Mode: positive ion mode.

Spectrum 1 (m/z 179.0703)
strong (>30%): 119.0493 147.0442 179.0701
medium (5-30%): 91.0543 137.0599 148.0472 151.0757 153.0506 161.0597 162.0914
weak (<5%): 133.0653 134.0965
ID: [M+H]+ of C10H10O3; best candidate, uncertain: Methyl 4-hydroxycinnamate, COC(=O)C=Cc1ccc(O)cc1. Likely class: Cinnamic acids and derivatives. Observed at 25 s.
Peak formulas, by exact mass: 91.0543 C7H7+ loss of C3H4O3 | 119.0493 C8H7O+ loss of C2H4O2 | 133.0653 C9H9O+ loss of CH2O2 | 137.0599 C8H9O2+ loss of C2H2O | 147.0442 C9H7O2+ loss of CH4O | 151.0757 C9H11O2+ loss of CO | 161.0597 C10H9O2+ loss of H2O | 179.0701 precursor
Structure candidates for C10H10O3 [M+H]+, most likely first: 63% Methyl 4-hydroxycinnamate, COC(=O)C=Cc1ccc(O)cc1 | 4% methyl (2E)-3-(3-hydroxyphenyl)acrylate, COC(=O)C=Cc1cccc(O)c1 | 33% other

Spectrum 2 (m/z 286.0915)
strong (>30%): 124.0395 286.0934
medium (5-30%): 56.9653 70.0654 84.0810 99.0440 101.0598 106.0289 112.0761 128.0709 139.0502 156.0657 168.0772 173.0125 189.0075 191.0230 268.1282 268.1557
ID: Composition C12H16NO7+; not identified further. This scan alone may not settle the call. Observed at 25 s.
Peak formulas, by exact mass: 70.0654 C4H8N+ | 84.0810 C5H10N+ | 99.0440 C5H7O2+ loss of C7H9NO5 | 101.0598 C5H9O2+ loss of C7H7NO5 | 106.0289 C6H4NO+ loss of C6H12O6 | 112.0761 C6H10NO+ loss of C6H6O6 | 124.0395 C6H6NO2+ loss of C6H10O5 | 128.0709 C6H10NO2+ loss of C6H6O5 | 156.0657 C7H10NO3+ loss of C5H6O4 | 286.0934 precursor

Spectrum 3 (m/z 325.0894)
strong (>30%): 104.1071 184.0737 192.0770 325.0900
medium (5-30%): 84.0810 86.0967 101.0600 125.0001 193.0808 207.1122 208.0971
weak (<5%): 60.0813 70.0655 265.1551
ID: By mass alone: 104.1071 C5H14NO+, 101.0600 C5H9O2+, 86.0967 C5H12N+, 84.0810 C5H10N+. No confident formula. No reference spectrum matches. Observed at 25 s.

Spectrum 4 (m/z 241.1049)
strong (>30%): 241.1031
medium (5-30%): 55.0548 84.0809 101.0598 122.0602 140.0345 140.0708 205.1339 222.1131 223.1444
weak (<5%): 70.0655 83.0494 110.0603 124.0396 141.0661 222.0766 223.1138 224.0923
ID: By mass alone: 122.0602 C7H8NO+, 110.0603 C6H8NO+, 101.0598 C5H9O2+, 84.0809 C5H10N+, 83.0494 C5H7O+, 70.0655 C4H8N+, 55.0548 C4H7+. No confident formula. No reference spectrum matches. Observed at 26 s.

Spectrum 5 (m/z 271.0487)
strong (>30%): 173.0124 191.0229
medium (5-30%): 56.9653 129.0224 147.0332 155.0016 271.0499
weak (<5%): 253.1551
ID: Likely metal adduct ion. Observed at 26 s.

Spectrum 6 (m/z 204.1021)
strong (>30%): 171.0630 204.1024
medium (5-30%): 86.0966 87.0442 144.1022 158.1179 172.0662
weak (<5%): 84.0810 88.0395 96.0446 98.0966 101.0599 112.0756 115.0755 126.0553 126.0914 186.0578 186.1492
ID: Tentative composition C12H14NO2+. Another ion of the same compound would help confirm this. Observed at 26 s.

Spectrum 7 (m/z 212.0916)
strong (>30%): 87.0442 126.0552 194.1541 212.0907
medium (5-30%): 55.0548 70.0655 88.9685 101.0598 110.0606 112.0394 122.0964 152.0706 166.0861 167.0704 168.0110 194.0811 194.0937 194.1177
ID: C10H14NO4+; most likely C10H13NO4 as [M+H]+. No structure assigned. Observed at 27 s.
Peak formulas, by exact mass: 55.0548 C4H7+ loss of C6H7NO4 | 70.0655 C4H8N+ loss of C6H6O4 | 87.0442 C4H7O2+ loss of C6H7NO2 | 101.0598 C5H9O2+ loss of C5H5NO2 | 110.0606 C6H8NO+ loss of C4H6O3 | 112.0394 C5H6NO2+ loss of C5H8O2 | 122.0964 C8H12N+ loss of C2H2O4 | 126.0552 C6H8NO2+ loss of C4H6O2 | 152.0706 C8H10NO2+ loss of C2H4O2 | 166.0861 C9H12NO2+ loss of CH2O2 | 167.0704 C9H11O3+ loss of CH3NO | 194.0811 C10H12NO3+ loss of H2O | 212.0907 precursor

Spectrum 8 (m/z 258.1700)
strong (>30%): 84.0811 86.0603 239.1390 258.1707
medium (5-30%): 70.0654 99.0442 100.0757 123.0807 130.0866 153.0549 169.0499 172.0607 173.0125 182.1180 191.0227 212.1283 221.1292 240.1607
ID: C13H24NO4+; most likely C13H23NO4 as [M+H]+. No structure assigned. Observed at 27 s.
Peak formulas, by exact mass: 70.0654 C4H8N+ loss of C9H16O4 | 84.0811 C5H10N+ loss of C8H14O4 | 86.0603 C4H8NO+ loss of C9H16O3 | 99.0442 C5H7O2+ loss of C8H17NO2 | 100.0757 C5H10NO+ loss of C8H14O3 | 123.0807 C8H11O+ loss of C5H13NO3 | 130.0866 C6H12NO2+ loss of C7H12O2 | 172.0607 C7H10NO4+ loss of C6H14 | 182.1180 C10H16NO2+ loss of C3H8O2 | 212.1283 C11H18NO3+ loss of C2H6O | 240.1607 C13H22NO3+ loss of H2O | 258.1707 precursor

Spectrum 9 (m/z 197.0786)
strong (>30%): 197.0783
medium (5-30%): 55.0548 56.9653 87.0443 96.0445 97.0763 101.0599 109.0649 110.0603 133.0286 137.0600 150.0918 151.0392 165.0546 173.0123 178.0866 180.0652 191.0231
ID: By mass alone: 101.0599 C5H9O2+, 87.0443 C4H7O2+, 55.0548 C4H7+. No confident formula. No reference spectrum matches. Observed at 27 s.

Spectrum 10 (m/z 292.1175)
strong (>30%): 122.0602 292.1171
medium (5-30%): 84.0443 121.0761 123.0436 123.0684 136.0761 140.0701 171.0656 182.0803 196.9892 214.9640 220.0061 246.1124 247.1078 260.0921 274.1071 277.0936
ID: Composition C15H18NO5+; not identified further. This scan alone may not settle the call. Observed at 27 s.
Peak formulas, by exact mass: 84.0443 C4H6NO+ | 122.0602 C7H8NO+ loss of C8H10O4 | 123.0436 C7H7O2+ loss of C8H11NO3 | 123.0684 C7H9NO+• | 136.0761 C8H10NO+ loss of C7H8O4 | 140.0701 C7H10NO2+ loss of C8H8O3 | 171.0656 C8H11O4+ loss of C7H7NO | 246.1124 C14H16NO3+ loss of CH2O2 | 260.0921 C14H14NO4+ loss of CH4O | 274.1071 C15H16NO4+ loss of H2O | 292.1171 precursor

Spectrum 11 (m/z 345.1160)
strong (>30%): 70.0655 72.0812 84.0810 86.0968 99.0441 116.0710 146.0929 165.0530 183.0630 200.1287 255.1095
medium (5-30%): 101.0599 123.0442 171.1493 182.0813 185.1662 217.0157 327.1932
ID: Precursor loses C6H10O5 to 183.0630, C6H12O6 to 165.0530. By mass alone: 146.0929 C5H12N3O2+, 123.0442 C7H7O2+, 116.0710 C5H10NO2+, 101.0599 C5H9O2+, 99.0441 C5H7O2+, 86.0968 C5H12N+, 84.0810 C5H10N+, 72.0812 C4H10N+, 70.0655 C4H8N+. No confident formula. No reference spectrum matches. Observed at 28 s.

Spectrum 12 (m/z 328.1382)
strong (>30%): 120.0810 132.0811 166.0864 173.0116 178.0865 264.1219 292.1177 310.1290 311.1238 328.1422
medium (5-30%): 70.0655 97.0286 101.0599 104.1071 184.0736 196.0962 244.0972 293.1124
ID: Precursor loses H2O to 310.1290, 2 H2O to 292.1177, CH2O2 + H2O to 264.1219, C6H10O5 to 166.0864. By mass alone: 132.0811 C9H10N+, 120.0810 C8H10N+, 104.1071 C5H14NO+, 101.0599 C5H9O2+, 97.0286 C5H5O2+, 70.0655 C4H8N+. No confident formula. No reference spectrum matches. Observed at 28 s.

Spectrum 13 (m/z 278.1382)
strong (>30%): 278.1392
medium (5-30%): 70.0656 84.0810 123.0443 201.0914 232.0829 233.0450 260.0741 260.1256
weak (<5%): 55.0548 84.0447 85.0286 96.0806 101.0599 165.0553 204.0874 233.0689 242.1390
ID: Tentative composition C15H20NO4+. Observed at 29 s.
Peak formulas, by exact mass: 55.0548 C4H7+ | 70.0656 C4H8N+ | 84.0447 C4H6NO+ loss of C11H14O3 | 84.0810 C5H10N+ loss of C10H10O4 | 85.0286 C4H5O2+ loss of C11H15NO2 | 96.0806 C6H10N+ loss of C9H10O4 | 101.0599 C5H9O2+ loss of C10H11NO2 | 123.0443 C7H7O2+ loss of C8H13NO2 | 165.0553 C9H9O3+ loss of C6H11NO | 201.0914 C13H13O2+ loss of C2H7NO2 | 278.1392 precursor

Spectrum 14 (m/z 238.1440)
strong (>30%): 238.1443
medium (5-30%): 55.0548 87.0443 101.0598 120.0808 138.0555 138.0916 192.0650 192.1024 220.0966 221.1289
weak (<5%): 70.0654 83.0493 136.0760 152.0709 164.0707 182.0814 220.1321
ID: C13H20NO3+; most likely C13H19NO3 as [M+H]+. No structure assigned. This scan alone may not settle the call. Observed at 29 s.
Peak formulas, by exact mass: 55.0548 C4H7+ loss of C9H13NO3 | 70.0654 C4H8N+ loss of C9H12O3 | 83.0493 C5H7O+ loss of C8H13NO2 | 87.0443 C4H7O2+ loss of C9H13NO | 101.0598 C5H9O2+ loss of C8H11NO | 120.0808 C8H10N+ loss of C5H10O3 | 136.0760 C8H10NO+ loss of C5H10O2 | 138.0555 C7H8NO2+ loss of C6H12O | 138.0916 C8H12NO+ loss of C5H8O2 | 152.0709 C8H10NO2+ loss of C5H10O | 164.0707 C9H10NO2+ loss of C4H10O | 182.0814 C9H12NO3+ loss of C4H8 | 192.1024 C11H14NO2+ loss of C2H6O | 238.1443 precursor
Structure candidates for C13H19NO3 [M+H]+, most likely first: 23% 7-Angelylretronecine, CC=C(C)C(=O)OC1CCN2CC=C(CO)C12 | 5% CC=C(C)C(=O)OCC1=CCC2CCC(O)N12 | 3% CC=C(C)C(=O)OCC1=CCN2CC(O)CC12 | 69% other

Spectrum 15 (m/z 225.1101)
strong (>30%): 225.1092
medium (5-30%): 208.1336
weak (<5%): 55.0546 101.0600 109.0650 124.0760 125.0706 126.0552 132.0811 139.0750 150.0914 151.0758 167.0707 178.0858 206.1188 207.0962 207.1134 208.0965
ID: By mass alone: 150.0914 C9H12NO+, 132.0811 C9H10N+, 101.0600 C5H9O2+, 55.0546 C4H7+. No confident formula. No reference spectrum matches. Observed at 29 s.

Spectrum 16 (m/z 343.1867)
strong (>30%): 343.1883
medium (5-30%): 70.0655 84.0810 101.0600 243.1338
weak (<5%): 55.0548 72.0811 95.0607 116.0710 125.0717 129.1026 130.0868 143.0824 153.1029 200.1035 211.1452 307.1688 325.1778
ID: Tentative composition C16H27N2O6+. This scan alone may not settle the call. Observed at 30 s.
Peak formulas, by exact mass: 55.0548 C4H7+ | 70.0655 C4H8N+ | 72.0811 C4H10N+ | 84.0810 C5H10N+ | 95.0607 C5H7N2+ | 101.0600 C5H9O2+ | 116.0710 C5H10NO2+ | 125.0717 C6H9N2O+ | 129.1026 C6H13N2O+ | 130.0868 C6H12NO2+ | 143.0824 C6H11N2O2+ | 153.1029 C8H13N2O+ loss of C8H14O5 | 211.1452 C11H19N2O2+ loss of C5H8O4 | 243.1338 C11H19N2O4+ loss of C5H8O2 | 343.1883 precursor

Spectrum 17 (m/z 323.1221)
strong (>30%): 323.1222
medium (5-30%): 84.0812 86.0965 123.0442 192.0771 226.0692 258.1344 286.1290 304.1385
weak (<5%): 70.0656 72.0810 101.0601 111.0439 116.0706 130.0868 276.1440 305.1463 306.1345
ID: Tentative composition C13H20N2NaO6+. Another ion of the same compound would help confirm this. Observed at 30 s.
Peak formulas, by exact mass: 70.0656 C4H8N+ | 72.0810 C4H10N+ | 84.0812 C5H10N+ | 86.0965 C5H12N+ | 101.0601 C5H9O2+ | 111.0439 C6H7O2+ | 116.0706 C5H10NO2+ | 123.0442 C7H7O2+ | 130.0868 C6H12NO2+ loss of C7H8NNaO4 | 226.0692 C8H13NNaO5+ loss of C5H7NO | 258.1344 C12H20NO5+ loss of CNNaO | 286.1290 C13H20NO6+ loss of NNa | 323.1222 precursor

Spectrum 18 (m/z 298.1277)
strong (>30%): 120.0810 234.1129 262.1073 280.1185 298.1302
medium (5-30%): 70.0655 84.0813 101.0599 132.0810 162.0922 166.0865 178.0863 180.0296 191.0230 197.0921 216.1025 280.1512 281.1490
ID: C14H20NO6+; most likely C14H19NO6 as [M+H]+. No structure assigned. Likely class: Carboxylic acids and derivatives. Observed at 30 s.
Peak formulas, by exact mass: 70.0655 C4H8N+ | 84.0813 C5H10N+ | 101.0599 C5H9O2+ loss of C9H11NO4 | 120.0810 C8H10N+ loss of C6H10O6 | 132.0810 C9H10N+ loss of C5H10O6 | 162.0922 C10H12NO+ loss of C4H8O5 | 166.0865 C9H12NO2+ loss of C5H8O4 | 178.0863 C10H12NO2+ loss of C4H8O4 | 180.0296 C8H6NO4+ loss of C6H14O2 | 216.1025 C13H14NO2+ loss of CH6O4 | 234.1129 C13H16NO3+ loss of CH2O2 + H2O | 262.1073 C14H16NO4+ loss of 2 H2O | 280.1185 C14H18NO5+ loss of H2O | 298.1302 precursor
Structure candidates for C14H19NO6 [M+H]+, most likely first: 8% O=C(O)C(Cc1ccccc1)NCC(=O)C(O)C(O)CO | 8% O=C(O)C(Cc1ccccc1)NCC1(O)OCC(O)C1O | 84% other

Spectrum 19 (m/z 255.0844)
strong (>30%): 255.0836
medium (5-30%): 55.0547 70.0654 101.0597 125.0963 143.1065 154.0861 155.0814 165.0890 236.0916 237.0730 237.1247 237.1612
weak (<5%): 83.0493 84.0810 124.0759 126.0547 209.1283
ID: Precursor loses H2O to 237.0730. By mass alone: 125.0963 C8H13O+, 124.0759 C7H10NO+, 101.0597 C5H9O2+, 84.0810 C5H10N+, 83.0493 C5H7O+, 70.0654 C4H8N+, 55.0547 C4H7+. No confident formula. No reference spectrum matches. Observed at 31 s.

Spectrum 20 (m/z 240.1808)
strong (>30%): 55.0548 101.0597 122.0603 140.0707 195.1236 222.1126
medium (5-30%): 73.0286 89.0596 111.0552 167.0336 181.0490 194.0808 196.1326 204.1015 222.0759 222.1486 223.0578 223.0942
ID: Composition C10H26NO5+; not identified further. This scan alone may not settle the call. Observed at 31 s.

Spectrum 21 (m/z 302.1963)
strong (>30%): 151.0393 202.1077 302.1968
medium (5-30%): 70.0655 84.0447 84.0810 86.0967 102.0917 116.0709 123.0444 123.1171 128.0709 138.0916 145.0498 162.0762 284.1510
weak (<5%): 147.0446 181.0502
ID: Tentative composition C15H28NO5+. Observed at 32 s.
Peak formulas, by exact mass: 70.0655 C4H8N+ | 84.0447 C4H6NO+ | 84.0810 C5H10N+ | 86.0967 C5H12N+ | 102.0917 C5H12NO+ | 116.0709 C5H10NO2+ loss of C10H18O3 | 123.0444 C7H7O2+ loss of C8H21NO3 | 123.1171 C9H15+ loss of C6H13NO5 | 128.0709 C6H10NO2+ loss of C9H18O3 | 138.0916 C8H12NO+ loss of C7H16O4 | 145.0498 C6H9O4+ loss of C9H19NO | 147.0446 C9H7O2+ loss of C6H21NO3 | 151.0393 C8H7O3+ loss of C7H21NO2 | 162.0762 C6H12NO4+ loss of C9H16O | 202.1077 C9H16NO4+ loss of C6H12O | 302.1968 precursor
Structure candidates for C15H27NO5 [M+H]+, most likely first: 22% CC1(C)CC(O)CC(C)(C)N1CCOC(=O)CCC(=O)O | 8% CC1(C)CC(O)CC(C)(C)N1CCOC(=O)CCOC=O | 70% other

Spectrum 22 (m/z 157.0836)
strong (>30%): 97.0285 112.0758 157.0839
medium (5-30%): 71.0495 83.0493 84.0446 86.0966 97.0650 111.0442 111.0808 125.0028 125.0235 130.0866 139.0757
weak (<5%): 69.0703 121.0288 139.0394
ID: By mass alone: 112.0758 C6H10NO+, 111.0442 C6H7O2+, 97.0285 C5H5O2+, 84.0446 C4H6NO+, 83.0493 C5H7O+. No confident formula. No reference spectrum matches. Observed at 32 s.

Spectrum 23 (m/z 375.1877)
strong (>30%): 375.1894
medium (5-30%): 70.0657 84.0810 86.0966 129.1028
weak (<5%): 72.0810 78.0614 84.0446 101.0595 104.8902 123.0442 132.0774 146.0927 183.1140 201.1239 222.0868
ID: Tentative composition C15H27N4O7+. Another ion of the same compound would help confirm this. Observed at 32 s.
Peak formulas, by exact mass: 70.0657 C4H8N+ | 72.0810 C4H10N+ | 84.0446 C4H6NO+ | 84.0810 C5H10N+ | 86.0966 C5H12N+ | 101.0595 C5H9O2+ | 123.0442 C7H7O2+ | 129.1028 C6H13N2O+ | 132.0774 C4H10N3O2+ | 146.0927 C5H12N3O2+ | 183.1140 C9H15N2O2+ loss of C6H12N2O5 | 201.1239 C9H17N2O3+ loss of C6H10N2O4 | 375.1894 precursor

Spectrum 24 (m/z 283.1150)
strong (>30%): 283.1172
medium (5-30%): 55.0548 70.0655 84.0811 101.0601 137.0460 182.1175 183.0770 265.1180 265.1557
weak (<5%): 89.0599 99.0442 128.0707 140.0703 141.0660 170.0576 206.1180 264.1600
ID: By mass alone: 141.0660 C6H9N2O2+, 137.0460 C5H5N4O+, 128.0707 C6H10NO2+, 101.0601 C5H9O2+, 99.0442 C5H7O2+, 89.0599 C4H9O2+, 84.0811 C5H10N+, 70.0655 C4H8N+, 55.0548 C4H7+. No confident formula. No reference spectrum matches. Observed at 32 s.

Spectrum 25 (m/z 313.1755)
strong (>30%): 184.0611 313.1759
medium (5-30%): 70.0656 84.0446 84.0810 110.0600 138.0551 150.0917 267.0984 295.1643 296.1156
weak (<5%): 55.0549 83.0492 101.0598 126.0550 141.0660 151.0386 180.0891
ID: Tentative composition C15H25N2O5+. Observed at 33 s.
Peak formulas, by exact mass: 55.0549 C4H7+ | 70.0656 C4H8N+ | 83.0492 C5H7O+ | 84.0446 C4H6NO+ | 84.0810 C5H10N+ | 101.0598 C5H9O2+ | 110.0600 C6H8NO+ | 126.0550 C6H8NO2+ loss of C9H17NO3 | 138.0551 C7H8NO2+ loss of C8H17NO3 | 141.0660 C6H9N2O2+ loss of C9H16O3 | 150.0917 C9H12NO+ loss of C6H13NO4 | 151.0386 C8H7O3+ loss of C7H18N2O2 | 180.0891 C9H12N2O2+• | 184.0611 C8H10NO4+ loss of C7H15NO | 313.1759 precursor

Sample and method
Species: Homo sapiens
Mass spectrometer: Q Exactive
Material: feces
Extract: 100% water
Method: C18 RP-UHPLC Q Exactive positive
Swab type: S3
Dataset: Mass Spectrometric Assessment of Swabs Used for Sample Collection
